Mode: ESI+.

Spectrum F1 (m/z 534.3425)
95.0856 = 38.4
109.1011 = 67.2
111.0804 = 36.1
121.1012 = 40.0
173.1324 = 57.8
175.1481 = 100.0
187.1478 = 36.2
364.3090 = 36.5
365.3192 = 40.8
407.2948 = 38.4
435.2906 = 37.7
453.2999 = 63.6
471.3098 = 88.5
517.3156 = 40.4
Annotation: Ion C30H48NO7+, likely [M+NH4]+ of C30H44O7; structure open. tR 4.3 min.
Fragment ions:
95.0856: C7H11+
109.1011: C8H13+
111.0804: C7H11O+
121.1012: C9H13+
173.1324: C13H17+
175.1481: C13H19+
187.1478: C14H19+
365.3192: C27H41+
407.2948: C28H39O2+
435.2906: C29H39O3+ loss of CH9NO4
453.2999: C29H41O4+ loss of CH7NO3
471.3098: C29H43O5+ loss of CH5NO2
517.3156: C30H45O7+ loss of NH3

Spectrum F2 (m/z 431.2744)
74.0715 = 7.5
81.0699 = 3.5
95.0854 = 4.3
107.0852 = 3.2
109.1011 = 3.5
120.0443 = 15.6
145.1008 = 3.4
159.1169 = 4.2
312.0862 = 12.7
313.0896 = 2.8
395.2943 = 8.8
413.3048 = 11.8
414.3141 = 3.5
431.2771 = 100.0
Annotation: Composition C24H40NaO5+; not identified further. This scan alone may not settle the call. tR 4.3 min.

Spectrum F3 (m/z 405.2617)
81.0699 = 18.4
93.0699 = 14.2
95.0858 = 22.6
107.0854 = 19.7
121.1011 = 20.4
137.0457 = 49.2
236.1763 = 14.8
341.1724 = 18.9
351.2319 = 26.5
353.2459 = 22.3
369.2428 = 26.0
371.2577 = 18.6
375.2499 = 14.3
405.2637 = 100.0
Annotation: Composition C24H37O5+; not identified further. tR 4.1 min.
Fragment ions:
81.0699: C6H9+
93.0699: C7H9+
95.0858: C7H11+
107.0854: C8H11+
121.1011: C9H13+
236.1763: C15H24O2+•
351.2319: C24H31O2+ loss of 3 H2O
369.2428: C24H33O3+ loss of 2 H2O
405.2637: C24H37O5+ (precursor)

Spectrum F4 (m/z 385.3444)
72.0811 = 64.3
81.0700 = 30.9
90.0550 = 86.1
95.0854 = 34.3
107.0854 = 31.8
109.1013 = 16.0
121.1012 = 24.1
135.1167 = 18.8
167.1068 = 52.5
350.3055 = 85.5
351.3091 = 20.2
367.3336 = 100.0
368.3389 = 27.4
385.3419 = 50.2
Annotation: Ion C22H45N2O3+, likely [M+H]+ of C22H44N2O3; structure open. tR 4.2 min.
Fragment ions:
72.0811: C4H10N+
81.0700: C6H9+
90.0550: C3H8NO2+
95.0854: C7H11+
107.0854: C8H11+
109.1013: C8H13+
121.1012: C9H13+
135.1167: C10H15+
167.1068: C10H15O2+
350.3055: C22H40NO2+ loss of H2O + NH3
367.3336: C22H43N2O2+ loss of H2O
385.3419: C22H45N2O3+ (precursor)

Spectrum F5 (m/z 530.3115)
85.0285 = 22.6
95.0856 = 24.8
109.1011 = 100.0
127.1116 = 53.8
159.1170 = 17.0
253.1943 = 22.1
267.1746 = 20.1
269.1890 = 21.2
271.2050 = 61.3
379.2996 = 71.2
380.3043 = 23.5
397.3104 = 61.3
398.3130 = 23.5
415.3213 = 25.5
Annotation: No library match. Tentative formulas, best first: C30H44NO7+ 0.55. Under C30H44NO7+: peaks explained: 415.3213 C27H43O3+, 397.3104 C27H41O2+, 379.2996 C27H39O+, 271.2050 C19H27O+, 269.1890 C19H25O+, 267.1746 C19H23O+, 253.1943 C19H25+, 159.1170 C12H15+, 127.1116 C8H15O+, 109.1011 C8H13+, 95.0856 C7H11+, 85.0285 C4H5O2+. tR 4.3 min.

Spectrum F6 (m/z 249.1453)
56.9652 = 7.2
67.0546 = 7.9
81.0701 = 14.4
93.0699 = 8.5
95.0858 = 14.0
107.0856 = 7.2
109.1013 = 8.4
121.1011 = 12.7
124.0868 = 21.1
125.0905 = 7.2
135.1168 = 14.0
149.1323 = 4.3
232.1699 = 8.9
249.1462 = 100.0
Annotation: Ion C13H22NaO3+, likely [M+Na]+ of C13H22O3; structure open. Another ion of the same compound would help confirm this. tR 4.1 min.
Fragment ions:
67.0546: C5H7+
81.0701: C6H9+
93.0699: C7H9+
95.0858: C7H11+
107.0856: C8H11+
109.1013: C8H13+
121.1011: C9H13+
135.1168: C10H15+
149.1323: C11H17+
249.1462: C13H22NaO3+ (precursor)

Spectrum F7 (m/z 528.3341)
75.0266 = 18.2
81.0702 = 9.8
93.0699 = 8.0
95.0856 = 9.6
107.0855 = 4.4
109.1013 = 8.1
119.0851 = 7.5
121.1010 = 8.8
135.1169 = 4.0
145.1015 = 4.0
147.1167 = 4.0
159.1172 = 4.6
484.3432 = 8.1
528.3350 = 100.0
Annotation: Tentative composition C28H50NO6S+. tR 4.2 min.
Ranked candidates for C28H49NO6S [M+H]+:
10% Tauro-Obeticholic acid, CCC1C(O)C2C3CCC(C(C)CCC(=O)NCCS(=O)(=O)O)C3(C)CCC2C2(C)CCC(O)CC12
5% CCC1C(O)C2C3CCC(C(C)CCNS(=O)(=O)CCC(=O)O)C3(C)CCC2C2(C)CCC(O)CC12
85% other
Fragment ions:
75.0266: C3H7S+
81.0702: C6H9+
93.0699: C7H9+
95.0856: C7H11+
107.0855: C8H11+
109.1013: C8H13+
119.0851: C9H11+
121.1010: C9H13+
135.1169: C10H15+
145.1015: C11H13+
147.1167: C11H15+
159.1172: C12H15+
484.3432: C27H50NO4S+ loss of CO2
528.3350: C28H50NO6S+ (precursor)

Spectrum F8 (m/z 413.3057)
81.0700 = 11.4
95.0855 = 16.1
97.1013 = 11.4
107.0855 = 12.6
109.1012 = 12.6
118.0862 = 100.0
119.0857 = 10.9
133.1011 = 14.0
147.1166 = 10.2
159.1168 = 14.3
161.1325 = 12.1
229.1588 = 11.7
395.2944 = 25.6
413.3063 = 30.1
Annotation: Composition C27H41O3+; not identified further. tR 4.2 min.
Ranked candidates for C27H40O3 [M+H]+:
10% Calcipotriol, C=C1C(=CC=C2CCCC3(C)C2CCC3C(C)C=CC(O)C2CC2)CC(O)CC1O
90% other
Fragment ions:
81.0700: C6H9+
95.0855: C7H11+
97.1013: C7H13+
107.0855: C8H11+
109.1012: C8H13+
119.0857: C9H11+
133.1011: C10H13+
147.1166: C11H15+
159.1168: C12H15+
161.1325: C12H17+
229.1588: C16H21O+
395.2944: C27H39O2+ loss of H2O
413.3063: C27H41O3+ (precursor)

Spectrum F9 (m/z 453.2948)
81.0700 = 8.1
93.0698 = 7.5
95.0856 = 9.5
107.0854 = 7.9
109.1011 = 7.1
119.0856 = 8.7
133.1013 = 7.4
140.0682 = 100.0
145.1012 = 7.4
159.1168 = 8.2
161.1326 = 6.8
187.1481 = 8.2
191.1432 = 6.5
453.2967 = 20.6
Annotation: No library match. No confident formula. By mass alone: 161.1326 C12H17+, 159.1168 C12H15+, 145.1012 C11H13+, 133.1013 C10H13+, 119.0856 C9H11+, 109.1011 C8H13+, 107.0854 C8H11+, 95.0856 C7H11+, 93.0698 C7H9+, 81.0700 C6H9+. tR 4.2 min.

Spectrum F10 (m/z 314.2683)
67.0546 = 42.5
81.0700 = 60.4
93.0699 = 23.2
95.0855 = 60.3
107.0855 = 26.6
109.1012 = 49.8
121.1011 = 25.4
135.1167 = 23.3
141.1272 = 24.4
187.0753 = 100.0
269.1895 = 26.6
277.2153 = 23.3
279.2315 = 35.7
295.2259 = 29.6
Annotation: Composition C18H36NO3+; not identified further. tR 4.1 min.
Fragment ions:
67.0546: C5H7+
81.0700: C6H9+
93.0699: C7H9+
95.0855: C7H11+
107.0855: C8H11+
109.1012: C8H13+
121.1011: C9H13+
135.1167: C10H15+
141.1272: C9H17O+
279.2315: C18H31O2+ loss of H2O + NH3

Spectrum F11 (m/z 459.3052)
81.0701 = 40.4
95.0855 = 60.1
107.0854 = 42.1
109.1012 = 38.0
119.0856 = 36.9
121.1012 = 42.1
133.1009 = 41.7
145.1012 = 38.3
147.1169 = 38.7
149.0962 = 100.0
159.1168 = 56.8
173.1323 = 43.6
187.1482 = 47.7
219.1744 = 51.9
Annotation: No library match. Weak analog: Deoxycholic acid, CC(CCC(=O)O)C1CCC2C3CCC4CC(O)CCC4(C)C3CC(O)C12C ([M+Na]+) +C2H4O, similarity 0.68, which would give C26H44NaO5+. Tentative formulas, best first: C23H43N2O7+ 0.53. If right, neutral C23H42N2O7, [M+H]+. Under C23H43N2O7+: fragments: 219.1744 C15H23O+, 187.1482 C14H19+, 173.1323 C13H17+, 159.1168 C12H15+, 149.0962 C10H13O+, 147.1169 C11H15+, 145.1012 C11H13+, 133.1009 C10H13+, 121.1012 C9H13+, 119.0856 C9H11+, 109.1012 C8H13+, 107.0854 C8H11+, 95.0855 C7H11+, 81.0701 C6H9+. tR 4.2 min.

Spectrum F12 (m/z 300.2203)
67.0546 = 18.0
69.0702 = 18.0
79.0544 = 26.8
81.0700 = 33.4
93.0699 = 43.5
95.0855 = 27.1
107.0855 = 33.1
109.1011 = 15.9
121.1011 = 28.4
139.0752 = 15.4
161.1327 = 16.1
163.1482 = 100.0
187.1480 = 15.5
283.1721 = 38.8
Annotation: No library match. No confident formula. By mass alone: 163.1482 C12H19+, 121.1011 C9H13+, 109.1011 C8H13+, 107.0855 C8H11+, 95.0855 C7H11+, 93.0699 C7H9+, 81.0700 C6H9+, 79.0544 C6H7+, 69.0702 C5H9+, 67.0546 C5H7+. tR 4.2 min.

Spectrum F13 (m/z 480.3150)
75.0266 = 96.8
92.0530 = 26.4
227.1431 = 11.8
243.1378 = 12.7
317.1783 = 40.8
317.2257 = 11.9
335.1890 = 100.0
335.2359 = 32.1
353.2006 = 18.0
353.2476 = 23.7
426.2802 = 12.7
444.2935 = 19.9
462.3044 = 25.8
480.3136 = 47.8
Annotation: Ion C27H46NO4S+, likely [M+H]+ of C27H45NO4S; structure open. tR 4.2 min.
Ranked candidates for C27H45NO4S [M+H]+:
22% CSCCNC(=O)CCC(C)C1CCC2C3C(O)CC4CC(O)CCC4(C)C3CC(=O)C12C (in silico)
78% other
Fragment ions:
75.0266: C3H7S+
92.0530: C3H10NS+
227.1431: C16H19O+
243.1378: C16H19O2+
317.1783: C16H29O4S+
317.2257: C24H29+
335.2359: C24H31O+
353.2006: C19H31NO3S+•
353.2476: C24H33O2+
444.2935: C27H42NO2S+ loss of 2 H2O
462.3044: C27H44NO3S+ loss of H2O
480.3136: C27H46NO4S+ (precursor)

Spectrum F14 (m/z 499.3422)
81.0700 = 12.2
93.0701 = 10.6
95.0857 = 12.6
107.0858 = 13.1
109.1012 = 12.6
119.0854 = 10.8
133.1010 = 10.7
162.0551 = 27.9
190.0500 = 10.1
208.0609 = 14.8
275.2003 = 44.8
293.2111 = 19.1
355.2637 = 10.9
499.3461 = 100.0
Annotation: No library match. No confident formula. By mass alone: 133.1010 C10H13+, 119.0854 C9H11+, 109.1012 C8H13+, 107.0858 C8H11+, 95.0857 C7H11+, 93.0701 C7H9+, 81.0700 C6H9+. tR 4.2 min.

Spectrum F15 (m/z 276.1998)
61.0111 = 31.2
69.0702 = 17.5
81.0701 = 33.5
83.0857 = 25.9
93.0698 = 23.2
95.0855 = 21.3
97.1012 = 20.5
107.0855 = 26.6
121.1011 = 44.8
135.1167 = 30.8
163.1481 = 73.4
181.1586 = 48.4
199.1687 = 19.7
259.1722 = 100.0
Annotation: Tentative composition C14H30NO2S+. This scan alone may not settle the call. tR 4.1 min.
Fragment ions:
61.0111: C2H5S+
69.0702: C5H9+
81.0701: C6H9+
83.0857: C6H11+
93.0698: C7H9+
95.0855: C7H11+
97.1012: C7H13+
107.0855: C8H11+
121.1011: C9H13+
135.1167: C10H15+
163.1481: C12H19+
181.1586: C12H21O+ loss of C2H9NOS
199.1687: C12H23O2+ loss of C2H7NS
259.1722: C14H27O2S+ loss of NH3

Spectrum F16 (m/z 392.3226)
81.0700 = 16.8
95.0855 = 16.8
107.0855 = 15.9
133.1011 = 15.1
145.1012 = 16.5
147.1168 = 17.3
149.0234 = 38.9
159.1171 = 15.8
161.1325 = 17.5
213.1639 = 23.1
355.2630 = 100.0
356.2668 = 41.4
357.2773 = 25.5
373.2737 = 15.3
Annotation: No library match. No confident formula. By mass alone: 161.1325 C12H17+, 159.1171 C12H15+, 147.1168 C11H15+, 145.1012 C11H13+, 133.1011 C10H13+, 107.0855 C8H11+, 95.0855 C7H11+, 81.0700 C6H9+. tR 4.3 min.

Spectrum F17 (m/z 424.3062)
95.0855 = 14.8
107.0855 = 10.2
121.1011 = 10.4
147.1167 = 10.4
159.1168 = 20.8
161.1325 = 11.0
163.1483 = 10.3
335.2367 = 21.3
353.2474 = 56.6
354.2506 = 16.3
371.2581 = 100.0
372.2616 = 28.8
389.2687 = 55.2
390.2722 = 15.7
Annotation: [M+NH4]+ of C24H38O5; probably 3-alpha-7-beta-12-keto, CC(CCC(=O)O)C1CCC2C3C(O)CC4CC(O)CCC4(C)C3CC(=O)C12C or a near isomer. tR 4.3 min.
Ranked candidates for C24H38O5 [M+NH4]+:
45% 3-alpha-7-beta-12-keto, CC(CCC(=O)O)C1CCC2C3C(O)CC4CC(O)CCC4(C)C3CC(=O)C12C
5% CC(CCC(=O)O)C1CCC2C3C(=O)C(O)C4CC(O)CCC4(C)C3CCC12C
4% 3alpha,12beta-Dihydroxy-11-oxo-5beta-cholan-24-oic Acid, CC(CCC(=O)O)C1CCC2C3CCC4CC(O)CCC4(C)C3C(=O)C(O)C12C
3% CC(CCC(=O)O)C1CCC2C3OC(=O)CC4CC(O)CCC4(C)C3CCC12C
3% CC(CCC(=O)O)C1CC(=O)C2C3CCC4CC(O)CCC4(C)C3CC(O)C12C
40% other
Fragment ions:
95.0855: C7H11+
107.0855: C8H11+
121.1011: C9H13+
147.1167: C11H15+
159.1168: C12H15+
161.1325: C12H17+
163.1483: C12H19+
335.2367: C24H31O+ loss of H11NO4
353.2474: C24H33O2+ loss of H9NO3
371.2581: C24H35O3+ loss of 2 H2O + NH3
389.2687: C24H37O4+ loss of H2O + NH3

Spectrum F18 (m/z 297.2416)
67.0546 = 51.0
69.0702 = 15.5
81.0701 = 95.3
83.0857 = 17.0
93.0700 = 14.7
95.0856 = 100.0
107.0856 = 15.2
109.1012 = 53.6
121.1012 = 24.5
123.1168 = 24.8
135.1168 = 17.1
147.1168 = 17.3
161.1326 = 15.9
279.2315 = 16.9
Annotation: Tentatively the lipid FA 18:1;O2 (C18H34O4, [M+H-H2O]+). tR 4.2 min.
Fragment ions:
67.0546: C5H7+
69.0702: C5H9+
81.0701: C6H9+
83.0857: C6H11+
93.0700: C7H9+
95.0856: C7H11+
107.0856: C8H11+
109.1012: C8H13+
121.1012: C9H13+
123.1168: C9H15+
135.1168: C10H15+
147.1168: C11H15+
161.1326: C12H17+
279.2315: C18H31O2+ loss of H2O

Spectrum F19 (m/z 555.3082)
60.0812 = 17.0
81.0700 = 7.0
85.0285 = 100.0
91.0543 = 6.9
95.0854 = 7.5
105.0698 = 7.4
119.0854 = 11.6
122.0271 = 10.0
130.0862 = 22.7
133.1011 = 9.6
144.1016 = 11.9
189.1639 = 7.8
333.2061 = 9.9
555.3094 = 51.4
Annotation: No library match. Tentative formulas, best first: C28H47N2O7S+ 0.11. By mass alone: 133.1011 C10H13+, 119.0854 C9H11+, 105.0698 C8H9+, 95.0854 C7H11+, 91.0543 C7H7+, 85.0285 C4H5O2+, 81.0700 C6H9+, 60.0812 C3H10N+. Possible markers: 85.0285 (the acylcarnitine marker). tR 4.3 min.

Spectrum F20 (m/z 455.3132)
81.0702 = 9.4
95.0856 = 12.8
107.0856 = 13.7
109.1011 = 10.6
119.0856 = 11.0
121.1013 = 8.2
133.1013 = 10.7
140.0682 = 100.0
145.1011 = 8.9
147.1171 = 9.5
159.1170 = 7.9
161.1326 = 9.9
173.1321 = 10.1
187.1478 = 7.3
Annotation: Composition C29H43O4+; not identified further. Some main peaks are unassigned, so the spectrum may be mixed. tR 4.2 min.

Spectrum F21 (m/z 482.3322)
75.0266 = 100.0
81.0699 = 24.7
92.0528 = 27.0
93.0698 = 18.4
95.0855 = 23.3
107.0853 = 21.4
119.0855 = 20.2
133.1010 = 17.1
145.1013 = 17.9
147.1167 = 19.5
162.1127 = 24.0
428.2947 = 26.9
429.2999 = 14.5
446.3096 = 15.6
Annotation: [M+H]+ of C27H47NO4S, probably CSCCNC(=O)CCC(C)C1CCC2C3C(O)CC4CC(O)CCC4(C)C3CC(O)C12C. Likely class: Steroids and steroid derivatives. tR 4.1 min.
Ranked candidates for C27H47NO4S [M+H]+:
70% CSCCNC(=O)CCC(C)C1CCC2C3C(O)CC4CC(O)CCC4(C)C3CC(O)C12C
8% CSCCNC(=O)CCC(C)C1CCC2C3C(O)C(O)C4CC(O)CCC4(C)C3CCC12C
3% CSCCNC1CCC2(C)C(C1)CC(O)C1C2CC(O)C2(C)C(C(C)CCC(=O)O)CCC12
19% other
Fragment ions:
75.0266: C3H7S+
81.0699: C6H9+
92.0528: C3H10NS+
93.0698: C7H9+
95.0855: C7H11+
107.0853: C8H11+
119.0855: C9H11+
133.1010: C10H13+
145.1013: C11H13+
147.1167: C11H15+
162.1127: C7H16NO3+
446.3096: C27H44NO2S+ loss of 2 H2O

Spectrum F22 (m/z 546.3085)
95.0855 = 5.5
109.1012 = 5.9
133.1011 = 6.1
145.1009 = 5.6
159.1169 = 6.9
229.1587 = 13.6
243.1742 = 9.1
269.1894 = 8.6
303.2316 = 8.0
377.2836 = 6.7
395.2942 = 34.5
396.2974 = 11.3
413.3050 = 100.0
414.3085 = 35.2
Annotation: Tentative composition C27H48NO8S+. tR 4.2 min.

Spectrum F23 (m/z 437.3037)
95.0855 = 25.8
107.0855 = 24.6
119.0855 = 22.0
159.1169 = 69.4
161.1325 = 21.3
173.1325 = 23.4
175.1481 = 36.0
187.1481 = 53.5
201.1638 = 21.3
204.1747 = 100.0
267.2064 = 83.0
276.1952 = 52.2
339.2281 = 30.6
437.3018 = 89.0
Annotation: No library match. No confident formula. By mass alone: 173.1325 C13H17+, 161.1325 C12H17+, 159.1169 C12H15+, 119.0855 C9H11+, 107.0855 C8H11+, 95.0855 C7H11+. tR 4.3 min.

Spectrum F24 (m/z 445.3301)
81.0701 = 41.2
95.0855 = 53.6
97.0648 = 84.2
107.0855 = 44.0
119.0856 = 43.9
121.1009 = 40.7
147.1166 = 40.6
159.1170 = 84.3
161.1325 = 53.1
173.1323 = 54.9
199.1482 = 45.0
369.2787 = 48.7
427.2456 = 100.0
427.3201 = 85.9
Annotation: Ion C28H45O4+, likely [M+H]+ of C28H44O4; structure open. tR 4.2 min.
Fragment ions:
81.0701: C6H9+
95.0855: C7H11+
97.0648: C6H9O+
107.0855: C8H11+
119.0856: C9H11+
121.1009: C9H13+
147.1166: C11H15+
159.1170: C12H15+
161.1325: C12H17+
173.1323: C13H17+
199.1482: C15H19+
369.2787: C25H37O2+ loss of C3H8O2
427.3201: C28H43O3+ loss of H2O

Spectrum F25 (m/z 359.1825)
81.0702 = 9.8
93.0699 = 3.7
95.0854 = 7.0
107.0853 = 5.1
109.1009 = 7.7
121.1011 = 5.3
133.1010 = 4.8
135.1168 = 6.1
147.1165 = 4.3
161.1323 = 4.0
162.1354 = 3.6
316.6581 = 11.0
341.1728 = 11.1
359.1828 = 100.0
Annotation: Ion C19H28NaO5+, likely [M+Na]+ of C19H28O5; structure open. tR 4.3 min.
Fragment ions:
81.0702: C6H9+
93.0699: C7H9+
95.0854: C7H11+
107.0853: C8H11+
109.1009: C8H13+
121.1011: C9H13+
133.1010: C10H13+
135.1168: C10H15+
147.1165: C11H15+
161.1323: C12H17+
341.1728: C19H26NaO4+ loss of H2O
359.1828: C19H28NaO5+ (precursor)

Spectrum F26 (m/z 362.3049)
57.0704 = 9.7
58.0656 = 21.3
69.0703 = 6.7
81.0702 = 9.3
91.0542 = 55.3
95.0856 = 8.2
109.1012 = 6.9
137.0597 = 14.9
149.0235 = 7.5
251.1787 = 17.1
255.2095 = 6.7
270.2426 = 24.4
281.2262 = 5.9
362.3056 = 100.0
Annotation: [M]+ of C23H40NO2; probably C[N+](C)(CCCCCCCCCCCCCC(=O)O)Cc1ccccc1 or a near isomer. tR 4.3 min.
Ranked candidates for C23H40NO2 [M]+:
74% C[N+](C)(CCCCCCCCCCCCCC(=O)O)Cc1ccccc1
26% other
Fragment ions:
57.0704: C4H9+
58.0656: C3H8N+
69.0703: C5H9+
81.0702: C6H9+
91.0542: C7H7+
95.0856: C7H11+
109.1012: C8H13+
137.0597: C8H9O2+
270.2426: C16H32NO2+ loss of C7H8
281.2262: C21H29+ loss of C2H11NO2
362.3056: C23H40NO2+ (precursor)

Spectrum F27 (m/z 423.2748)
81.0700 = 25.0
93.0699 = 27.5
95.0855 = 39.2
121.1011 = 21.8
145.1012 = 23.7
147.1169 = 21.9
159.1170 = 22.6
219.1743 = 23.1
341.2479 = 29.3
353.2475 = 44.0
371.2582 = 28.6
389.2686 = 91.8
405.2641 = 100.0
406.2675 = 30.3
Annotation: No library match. Tentative formulas, best first: C25H35N4O2+ 0.39. Mass differences fit H2O to 405.2641. By mass alone: 159.1170 C12H15+, 147.1169 C11H15+, 145.1012 C11H13+, 121.1011 C9H13+, 95.0855 C7H11+, 93.0699 C7H9+, 81.0700 C6H9+. tR 4.2 min.

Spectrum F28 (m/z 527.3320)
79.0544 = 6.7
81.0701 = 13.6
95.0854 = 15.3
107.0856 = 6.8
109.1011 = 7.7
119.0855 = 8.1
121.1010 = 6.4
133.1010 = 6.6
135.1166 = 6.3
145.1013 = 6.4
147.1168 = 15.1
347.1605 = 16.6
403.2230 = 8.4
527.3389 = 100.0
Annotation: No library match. No confident formula. By mass alone: 147.1168 C11H15+, 145.1013 C11H13+, 135.1166 C10H15+, 133.1010 C10H13+, 121.1010 C9H13+, 119.0855 C9H11+, 109.1011 C8H13+, 107.0856 C8H11+, 95.0854 C7H11+, 81.0701 C6H9+, 79.0544 C6H7+. tR 4.3 min.

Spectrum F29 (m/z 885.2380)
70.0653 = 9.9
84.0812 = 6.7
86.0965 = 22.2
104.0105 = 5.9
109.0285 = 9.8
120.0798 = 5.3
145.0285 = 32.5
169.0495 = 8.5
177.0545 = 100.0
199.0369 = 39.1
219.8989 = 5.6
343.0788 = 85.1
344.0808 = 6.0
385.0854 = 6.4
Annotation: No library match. No confident formula. By mass alone: 120.0798 C8H10N+, 109.0285 C6H5O2+, 86.0965 C5H12N+, 84.0812 C5H10N+, 70.0653 C4H8N+. Possible markers: 86.0965 (leucine or isoleucine immonium). tR 4.2 min.

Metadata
Organism: Mus musculus
Instrument: Q Exactive
Study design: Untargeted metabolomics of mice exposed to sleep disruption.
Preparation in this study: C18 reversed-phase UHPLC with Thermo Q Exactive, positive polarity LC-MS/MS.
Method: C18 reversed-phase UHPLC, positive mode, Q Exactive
Treatment: sleep disruption (group not specified)
Strain: C57BL/6N
Study: ONR MouseStudy
Keywords: Sleep disruption
Accession: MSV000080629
